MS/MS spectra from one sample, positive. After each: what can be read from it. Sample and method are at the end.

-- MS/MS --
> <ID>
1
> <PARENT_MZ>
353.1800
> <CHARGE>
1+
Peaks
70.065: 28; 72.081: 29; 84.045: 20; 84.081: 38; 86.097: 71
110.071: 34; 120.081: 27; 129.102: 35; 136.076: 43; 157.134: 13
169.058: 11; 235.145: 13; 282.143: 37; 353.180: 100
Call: Ion C14H26N4NaO5+, likely [M+Na]+ of C14H26N4O5; structure open. Another ion of the same compound would help confirm this. (p = 0.88). Eluted at 0.6 min.
Annotated peaks: 70.065: C4H8N+; 72.081: C4H10N+; 84.045: C4H6NO+; 84.081: C5H10N+; 86.097: C5H12N+; 110.071: C5H8N3+; 120.081: C8H10N+; 136.076: C8H10NO+; 157.134: C8H17N2O+; 169.058: C5H10N2NaO3+; 235.145: C13H19N2O2+; 282.143: C11H21N3NaO4+ (C3H5NO lost); 353.180: C14H26N4NaO5+ (precursor)

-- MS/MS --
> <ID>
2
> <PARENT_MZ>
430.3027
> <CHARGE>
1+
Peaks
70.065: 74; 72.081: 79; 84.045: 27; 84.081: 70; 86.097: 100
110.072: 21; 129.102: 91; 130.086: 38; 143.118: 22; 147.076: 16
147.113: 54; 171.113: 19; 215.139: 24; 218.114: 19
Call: [M+H]+ of C20H39N5O5; a weak lead is CCC(C)C(N)C(=O)NC(C(=O)NC(C)C(=O)NC(CCCCN)C(=O)O)C(C)C or something close to it. Class: Polypeptides. (p = 0.52). Eluted at 0.5 min.
Annotated peaks: 70.065: C4H8N+; 72.081: C4H10N+; 84.045: C4H6NO+; 84.081: C5H10N+; 86.097: C5H12N+; 110.072: C5H8N3+; 130.086: C6H12NO2+; 143.118: C7H15N2O+; 147.076: C5H11N2O3+; 147.113: C6H15N2O2+; 171.113: C8H15N2O2+; 215.139: C10H19N2O3+; 218.114: C8H16N3O4+

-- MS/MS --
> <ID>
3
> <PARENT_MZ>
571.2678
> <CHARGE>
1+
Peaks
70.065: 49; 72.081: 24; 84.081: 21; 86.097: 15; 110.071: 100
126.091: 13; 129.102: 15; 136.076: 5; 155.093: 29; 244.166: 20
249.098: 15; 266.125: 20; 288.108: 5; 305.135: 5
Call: [M+H]+ of C23H38N8O7S; probably CSCCC(NC(=O)C(NC(=O)CNC(=O)C(CCC(N)=O)NC(=O)C(N)Cc1cnc[nH]1)C(C)C)C(=O)O or a near isomer. (p = 0.71). Eluted at 0.5 min.
Annotated peaks: 70.065: C4H8N+; 72.081: C4H10N+; 84.081: C5H10N+; 86.097: C5H12N+; 110.071: C5H8N3+; 126.091: C7H12NO+; 136.076: C8H10NO+; 155.093: C6H11N4O+; 244.166: C11H22N3O3+
Ranked candidates for C23H38N8O7S [M+H]+: CSCCC(NC(=O)C(NC(=O)CNC(=O)C(CCC(N)=O)NC(=O)C(N)Cc1cnc[nH]1)C(C)C)C(=O)O: 0.71; something else: 0.29

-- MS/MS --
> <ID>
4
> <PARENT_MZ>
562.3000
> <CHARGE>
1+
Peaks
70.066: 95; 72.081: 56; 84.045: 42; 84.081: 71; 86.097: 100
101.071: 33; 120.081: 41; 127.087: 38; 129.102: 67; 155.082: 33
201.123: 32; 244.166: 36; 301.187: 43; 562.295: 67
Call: Fragments with one fitting formula: 155.082 C7H11N2O2+, 127.087 C6H11N2O+, 120.081 C8H10N+, 101.071 C4H9N2O+, 86.097 C5H12N+, 84.081 C5H10N+, 84.045 C4H6NO+, 72.081 C4H10N+, 70.066 C4H8N+. Possible markers: 120.081 (phenylalanine immonium), 86.097 (leucine or isoleucine immonium), 84.081 (lysine or pipecolate immonium). Eluted at 0.6 min.

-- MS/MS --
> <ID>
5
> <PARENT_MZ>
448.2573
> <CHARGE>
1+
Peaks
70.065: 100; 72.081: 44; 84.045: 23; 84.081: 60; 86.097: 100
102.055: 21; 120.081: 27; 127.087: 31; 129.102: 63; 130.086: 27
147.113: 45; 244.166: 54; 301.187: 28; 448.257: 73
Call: Fragments with one fitting formula: 147.113 C6H15N2O2+, 130.086 C6H12NO2+, 127.087 C6H11N2O+, 120.081 C8H10N+, 102.055 C4H8NO2+, 86.097 C5H12N+, 84.081 C5H10N+, 84.045 C4H6NO+, 72.081 C4H10N+, 70.065 C4H8N+. Possible markers: 120.081 (phenylalanine immonium), 86.097 (leucine or isoleucine immonium), 84.081 (lysine or pipecolate immonium). Eluted at 0.5 min.

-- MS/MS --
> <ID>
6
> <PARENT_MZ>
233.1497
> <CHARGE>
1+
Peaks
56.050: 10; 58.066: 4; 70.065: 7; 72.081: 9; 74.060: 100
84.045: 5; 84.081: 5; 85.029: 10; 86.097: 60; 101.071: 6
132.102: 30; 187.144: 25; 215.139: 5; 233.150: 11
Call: Ion C10H21N2O4+, likely [M+H]+ of C10H20N2O4; structure open. Class: Carboxylic acids and derivatives. (p = 0.96). Eluted at 0.4 min.
Annotated peaks: 56.050: C3H6N+; 70.065: C4H8N+; 72.081: C4H10N+; 74.060: C3H8NO+; 84.045: C4H6NO+; 84.081: C5H10N+; 85.029: C4H5O2+; 86.097: C5H12N+; 101.071: C4H9N2O+; 132.102: C6H14NO2+; 187.144: C9H19N2O2+ (CH2O2 lost); 215.139: C10H19N2O3+ (H2O lost); 233.150: C10H21N2O4+ (precursor)
Ranked candidates for C10H20N2O4 [M+H]+: Threonylleucine, CC(C)CC(NC(=O)C(N)C(C)O)C(=O)O: 0.30; Thr-Ile, CCC(C)C(NC(=O)C(N)C(C)O)C(=O)O: 0.10; something else: 0.60

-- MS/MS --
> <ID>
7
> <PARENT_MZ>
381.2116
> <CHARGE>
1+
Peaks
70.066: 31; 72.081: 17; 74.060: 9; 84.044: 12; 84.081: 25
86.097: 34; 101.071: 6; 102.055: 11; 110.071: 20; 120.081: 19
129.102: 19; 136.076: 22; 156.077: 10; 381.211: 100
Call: Best ion formula, uncertain: C16H30N4NaO5+. Another ion of the same compound would help confirm this. (p = 0.58). Eluted at 0.5 min.
Annotated peaks: 70.066: C4H8N+; 72.081: C4H10N+; 74.060: C3H8NO+; 84.044: C4H6NO+; 84.081: C5H10N+; 86.097: C5H12N+; 101.071: C4H9N2O+; 102.055: C4H8NO2+; 110.071: C5H8N3+; 120.081: C8H10N+; 136.076: C8H10NO+; 156.077: C6H10N3O2+; 381.211: C16H30N4NaO5+ (precursor)

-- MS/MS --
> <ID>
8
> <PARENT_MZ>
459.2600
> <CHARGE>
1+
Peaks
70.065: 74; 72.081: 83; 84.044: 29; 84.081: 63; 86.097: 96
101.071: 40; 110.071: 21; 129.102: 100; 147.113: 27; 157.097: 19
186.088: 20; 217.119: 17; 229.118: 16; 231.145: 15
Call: Best ion formula, uncertain: C24H35N4O5+. The call may need more than this one scan. (p = 0.64). Eluted at 0.5 min.
Annotated peaks: 70.065: C4H8N+; 72.081: C4H10N+; 84.044: C4H6NO+; 84.081: C5H10N+; 86.097: C5H12N+; 101.071: C4H9N2O+; 110.071: C5H8N3+; 147.113: C6H15N2O2+; 157.097: C7H13N2O2+; 186.088: C7H12N3O3+; 217.119: C9H17N2O4+; 229.118: C10H17N2O4+; 231.145: C9H19N4O3+
Ranked candidates for C24H34N4O5 [M+H]+: CC(C)C(N)C(=O)N1CCCC1C(=O)N1CCCC1C(=O)NC(Cc1ccccc1)C(=O)O (in silico): 0.12; something else: 0.88

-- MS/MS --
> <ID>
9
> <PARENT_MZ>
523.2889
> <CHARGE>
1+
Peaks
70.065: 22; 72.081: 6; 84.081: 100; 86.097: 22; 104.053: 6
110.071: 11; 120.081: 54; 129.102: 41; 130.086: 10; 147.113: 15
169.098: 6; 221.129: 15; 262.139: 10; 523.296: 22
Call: Best ion formula, uncertain: C24H39N6O7+. (p = 0.70). Eluted at 0.5 min.
Annotated peaks: 70.065: C4H8N+; 72.081: C4H10N+; 84.081: C5H10N+; 86.097: C5H12N+; 110.071: C5H8N3+; 120.081: C8H10N+; 130.086: C6H12NO2+; 147.113: C6H15N2O2+; 169.098: C8H13N2O2+; 221.129: C12H17N2O2+

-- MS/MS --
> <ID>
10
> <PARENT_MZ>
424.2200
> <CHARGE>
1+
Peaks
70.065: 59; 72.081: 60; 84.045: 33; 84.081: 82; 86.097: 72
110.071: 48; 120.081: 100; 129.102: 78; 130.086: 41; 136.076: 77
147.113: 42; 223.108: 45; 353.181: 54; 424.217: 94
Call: Fragments with one fitting formula: 147.113 C6H15N2O2+, 136.076 C8H10NO+, 130.086 C6H12NO2+, 120.081 C8H10N+, 110.071 C5H8N3+, 86.097 C5H12N+, 84.081 C5H10N+, 84.045 C4H6NO+, 72.081 C4H10N+, 70.065 C4H8N+. Possible markers: 136.076 (tyrosine immonium), 120.081 (phenylalanine immonium), 110.071 (histidine immonium). Eluted at 0.6 min.

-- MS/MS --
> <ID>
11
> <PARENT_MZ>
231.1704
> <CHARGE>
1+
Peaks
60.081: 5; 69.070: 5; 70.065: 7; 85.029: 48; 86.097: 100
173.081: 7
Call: Ion C11H23N2O3+, likely [M+H]+ of C11H22N2O3; structure open. Class: Carboxylic acids and derivatives. (p = 0.95). Eluted at 0.5 min.
Annotated peaks: 60.081: C3H10N+; 69.070: C5H9+; 70.065: C4H8N+; 85.029: C4H5O2+; 86.097: C5H12N+
Ranked candidates for C11H22N2O3 [M+H]+: H-Ile-Val-OH, CCC(C)C(N)C(=O)NC(C(=O)O)C(C)C: 0.11; Leucylvaline, CC(C)CC(N)C(=O)NC(C(=O)O)C(C)C: 0.05; something else: 0.84

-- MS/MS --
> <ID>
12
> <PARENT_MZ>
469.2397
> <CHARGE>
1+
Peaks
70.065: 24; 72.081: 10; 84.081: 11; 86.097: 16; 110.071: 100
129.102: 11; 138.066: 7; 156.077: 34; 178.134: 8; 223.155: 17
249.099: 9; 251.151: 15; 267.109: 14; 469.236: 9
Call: Ion C20H33N6O7+, likely [M+H]+ of C20H32N6O7; structure open. A better scan would help confirm this. (p = 0.88). Eluted at 0.5 min.
Annotated peaks: 70.065: C4H8N+; 72.081: C4H10N+; 84.081: C5H10N+; 86.097: C5H12N+; 110.071: C5H8N3+; 138.066: C6H8N3O+; 156.077: C6H10N3O2+; 178.134: C10H16N3+; 249.099: C11H13N4O3+; 251.151: C12H19N4O2+; 267.109: C11H15N4O4+; 469.236: C20H33N6O7+ (precursor)
Ranked candidates for C20H32N6O7 [M+H]+: CC(C)CC(NC(=O)C(C)NC(=O)C(CCC(=O)O)NC(=O)C(N)Cc1cnc[nH]1)C(=O)O (in silico): 0.09; CCC(C)C(NC(=O)C(C)NC(=O)C(CCC(=O)O)NC(=O)C(N)Cc1cnc[nH]1)C(=O)O (in silico): 0.06; something else: 0.85

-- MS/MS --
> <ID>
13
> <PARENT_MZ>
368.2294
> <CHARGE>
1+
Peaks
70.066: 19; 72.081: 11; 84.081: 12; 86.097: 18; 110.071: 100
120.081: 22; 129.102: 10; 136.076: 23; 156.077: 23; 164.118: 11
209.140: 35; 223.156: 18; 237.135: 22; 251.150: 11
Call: [M+H]+ of C17H29N5O4; a weak lead is CC(C)CC(N)C(=O)NC(Cc1cnc[nH]1)C(=O)NC(C(=O)O)C(C)C or something close to it. (p = 0.51). Eluted at 0.5 min.
Annotated peaks: 70.066: C4H8N+; 72.081: C4H10N+; 84.081: C5H10N+; 86.097: C5H12N+; 110.071: C5H8N3+; 120.081: C8H10N+; 136.076: C8H10NO+; 156.077: C6H10N3O2+; 164.118: C9H14N3+; 209.140: C10H17N4O+; 223.156: C11H19N4O+; 237.135: C11H17N4O2+; 251.150: C12H19N4O2+

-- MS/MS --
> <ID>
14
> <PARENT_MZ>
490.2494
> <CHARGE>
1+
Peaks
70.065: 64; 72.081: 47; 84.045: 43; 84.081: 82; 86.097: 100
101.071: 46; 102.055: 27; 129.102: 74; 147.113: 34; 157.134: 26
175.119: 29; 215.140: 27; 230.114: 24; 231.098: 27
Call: Fragments with one fitting formula: 157.134 C8H17N2O+, 147.113 C6H15N2O2+, 102.055 C4H8NO2+, 101.071 C4H9N2O+, 86.097 C5H12N+, 84.081 C5H10N+, 84.045 C4H6NO+, 72.081 C4H10N+, 70.065 C4H8N+. Possible markers: 86.097 (leucine or isoleucine immonium), 84.081 (lysine or pipecolate immonium), 84.045 (glutamate or glutamine fragment). Eluted at 0.5 min.

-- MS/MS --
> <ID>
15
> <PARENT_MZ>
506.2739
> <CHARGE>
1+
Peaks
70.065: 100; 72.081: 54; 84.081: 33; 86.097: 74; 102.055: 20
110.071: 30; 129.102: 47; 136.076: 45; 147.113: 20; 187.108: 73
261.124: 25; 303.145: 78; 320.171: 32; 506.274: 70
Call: Best ion formula, uncertain: C23H36N7O6+. Another ion of the same compound would help confirm this. (p = 0.57). Eluted at 0.5 min.
Annotated peaks: 70.065: C4H8N+; 72.081: C4H10N+; 84.081: C5H10N+; 86.097: C5H12N+; 102.055: C4H8NO2+; 110.071: C5H8N3+; 136.076: C8H10NO+; 147.113: C6H15N2O2+; 187.108: C8H15N2O3+; 261.124: C14H17N2O3+; 303.145: C15H19N4O3+; 320.171: C15H22N5O3+; 506.274: C23H36N7O6+ (precursor)

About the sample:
Source: Mus musculus
MS platform: Q Exactive
Study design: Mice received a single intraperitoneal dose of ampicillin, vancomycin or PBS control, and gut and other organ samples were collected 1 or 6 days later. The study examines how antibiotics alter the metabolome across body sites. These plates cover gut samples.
Extract: methanol-water (1:1)
Material: ileum
Method: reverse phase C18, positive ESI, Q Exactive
Title: ABX 3D Mouse Plates 1-16
